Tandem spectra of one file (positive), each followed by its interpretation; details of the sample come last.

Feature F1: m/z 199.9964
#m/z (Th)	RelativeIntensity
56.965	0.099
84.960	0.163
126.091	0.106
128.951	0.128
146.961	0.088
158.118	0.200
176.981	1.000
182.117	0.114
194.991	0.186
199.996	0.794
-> Likely inorganic or metal-containing ion. Estimated probability 0.80. Retention time: 1.7 min.

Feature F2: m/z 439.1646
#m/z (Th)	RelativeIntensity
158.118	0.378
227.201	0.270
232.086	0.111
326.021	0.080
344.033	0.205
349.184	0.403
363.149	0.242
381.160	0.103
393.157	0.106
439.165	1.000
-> Small ions: 158.118 C8H16NO2+. Tentative formulas, best first: C19H27N4O6S+, score 0.19. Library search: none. Retention time: 1.7 min.

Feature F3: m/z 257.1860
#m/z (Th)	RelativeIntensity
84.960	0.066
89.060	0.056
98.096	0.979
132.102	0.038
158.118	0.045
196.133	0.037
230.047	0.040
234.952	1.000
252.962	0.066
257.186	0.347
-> Fragment formulas: 158.118 C8H16NO2+, 98.096 C6H12N+. Ion formula probably C13H25N2O3+. Retention time: 1.8 min.

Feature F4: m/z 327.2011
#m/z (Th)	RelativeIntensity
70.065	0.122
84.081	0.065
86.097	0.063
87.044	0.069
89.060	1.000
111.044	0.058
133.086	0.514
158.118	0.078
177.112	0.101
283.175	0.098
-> Small ions: 158.118 C8H16NO2+, 89.060 C4H9O2+, 87.044 C4H7O2+, 86.097 C5H12N+, 84.081 C5H10N+, 70.065 C4H8N+. Often a marker: 89.060 (polyethylene glycol unit); isomers are possible. Tentative formulas, best first: C15H27N4O4+, score 0.09. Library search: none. Retention time: 1.8 min.

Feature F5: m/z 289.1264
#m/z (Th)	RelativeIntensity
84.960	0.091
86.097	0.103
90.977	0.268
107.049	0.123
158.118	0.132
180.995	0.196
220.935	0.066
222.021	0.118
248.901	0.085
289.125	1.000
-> Small ions: 158.118 C8H16NO2+, 107.049 C7H7O+, 86.097 C5H12N+. Often a marker: 86.097 (leucine or isoleucine immonium); isomers are possible. No formula scored well. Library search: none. Retention time: 1.7 min.

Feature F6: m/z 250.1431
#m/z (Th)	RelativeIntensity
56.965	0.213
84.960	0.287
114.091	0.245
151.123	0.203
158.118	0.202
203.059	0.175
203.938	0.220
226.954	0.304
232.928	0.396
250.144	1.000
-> The ion is C14H20NO3+. This scan alone may not settle the call. Retention time: 1.8 min.

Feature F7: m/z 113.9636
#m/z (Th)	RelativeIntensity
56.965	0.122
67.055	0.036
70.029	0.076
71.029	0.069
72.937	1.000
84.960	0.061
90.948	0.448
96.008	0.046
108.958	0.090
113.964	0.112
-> Probably not a sample metabolite as such: iron adduct ion, FeC2H4NO+. Estimated probability 0.97. Retention time: 1.8 min.

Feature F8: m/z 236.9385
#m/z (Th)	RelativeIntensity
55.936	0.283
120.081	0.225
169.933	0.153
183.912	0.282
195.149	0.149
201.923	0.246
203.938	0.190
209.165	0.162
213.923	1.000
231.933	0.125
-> Likely inorganic or metal-containing ion. This scan alone may not settle the call. Estimated probability 0.78. Retention time: 1.8 min.

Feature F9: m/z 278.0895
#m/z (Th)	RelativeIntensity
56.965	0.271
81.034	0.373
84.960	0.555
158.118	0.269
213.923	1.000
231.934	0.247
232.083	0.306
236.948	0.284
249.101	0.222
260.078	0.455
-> Neutral losses: H2O to 260.078. Small ions: 158.118 C8H16NO2+, 81.034 C5H5O+. No formula scored well. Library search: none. Retention time: 1.8 min.

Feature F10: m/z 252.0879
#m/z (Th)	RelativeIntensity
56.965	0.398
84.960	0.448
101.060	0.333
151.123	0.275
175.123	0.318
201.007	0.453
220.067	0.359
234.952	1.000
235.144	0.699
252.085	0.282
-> Small ions: 151.123 C9H15N2+, 101.060 C5H9O2+. No formula scored well. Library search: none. Retention time: 1.8 min.

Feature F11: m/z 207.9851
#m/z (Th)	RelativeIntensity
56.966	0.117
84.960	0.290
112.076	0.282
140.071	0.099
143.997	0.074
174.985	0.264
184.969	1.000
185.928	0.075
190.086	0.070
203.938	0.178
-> Probably not a sample metabolite as such: calcium adduct ion, CaC6H6N3OS+. Estimated probability 0.63. Retention time: 1.8 min.

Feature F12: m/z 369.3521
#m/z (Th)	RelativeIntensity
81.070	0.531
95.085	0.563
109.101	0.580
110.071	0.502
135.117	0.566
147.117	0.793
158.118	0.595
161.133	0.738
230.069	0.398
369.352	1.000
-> Small ions: 161.133 C12H17+, 158.118 C8H16NO2+, 147.117 C11H15+, 135.117 C10H15+, 110.071 C5H8N3+, 109.101 C8H13+, 95.085 C7H11+, 81.070 C6H9+. Often a marker: 110.071 (histidine immonium); isomers are possible. No formula scored well. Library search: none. Retention time: 1.8 min.

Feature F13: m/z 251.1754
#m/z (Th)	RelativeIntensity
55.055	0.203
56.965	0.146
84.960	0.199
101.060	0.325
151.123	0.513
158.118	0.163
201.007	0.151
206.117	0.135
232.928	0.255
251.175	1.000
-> Neutral losses: C2H7N to 206.117. Ion formula probably C14H23N2O2+. Estimated probability 0.57. Retention time: 1.7 min.

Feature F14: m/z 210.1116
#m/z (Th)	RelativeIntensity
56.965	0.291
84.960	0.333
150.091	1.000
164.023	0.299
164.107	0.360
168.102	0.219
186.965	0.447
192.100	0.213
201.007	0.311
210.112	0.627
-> Neutral losses: C2H2O to 168.102, CH2O2 to 164.107, C2H4O2 to 150.091. The ion is C11H16NO3+. This scan alone may not settle the call. Retention time: 1.7 min.

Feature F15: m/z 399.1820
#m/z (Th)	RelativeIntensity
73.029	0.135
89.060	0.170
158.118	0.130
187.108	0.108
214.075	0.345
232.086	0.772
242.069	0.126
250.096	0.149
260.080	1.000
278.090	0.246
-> Small ions: 158.118 C8H16NO2+, 89.060 C4H9O2+, 73.029 C3H5O2+. Often a marker: 89.060 (polyethylene glycol unit); isomers are possible. No formula scored well. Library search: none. Retention time: 1.7 min.

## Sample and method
Sample origin: Homo sapiens
MS platform: Q Exactive
Study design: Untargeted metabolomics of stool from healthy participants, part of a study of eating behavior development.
Method: C18 RP-UHPLC, Q Exactive, positive mode
Material: stool
Extract: ethanol-water (9:1)
Clinical group: healthy
Data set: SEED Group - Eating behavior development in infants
